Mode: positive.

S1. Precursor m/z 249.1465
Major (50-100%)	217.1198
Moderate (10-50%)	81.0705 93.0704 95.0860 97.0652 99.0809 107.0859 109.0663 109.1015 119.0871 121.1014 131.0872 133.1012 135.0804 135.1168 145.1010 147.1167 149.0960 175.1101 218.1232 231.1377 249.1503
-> Neutral losses: CH4O to 217.1198. By mass alone: 149.0960 C10H13O+, 147.1167 C11H15+, 145.1010 C11H13+, 135.1168 C10H15+, 121.1014 C9H13+, 109.1015 C8H13+, 107.0859 C8H11+, 99.0809 C6H11O+, 97.0652 C6H9O+, 95.0860 C7H11+, 93.0704 C7H9+, 81.0705 C6H9+. No confident formula. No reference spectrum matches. Retention time: 4.2 min.

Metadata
Source given for the study: environmental samples
Mass spectrometer: Q-Exactive
Preparation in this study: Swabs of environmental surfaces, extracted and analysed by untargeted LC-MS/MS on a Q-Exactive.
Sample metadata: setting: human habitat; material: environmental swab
Data set: MS Human Habitat Group 2
Repository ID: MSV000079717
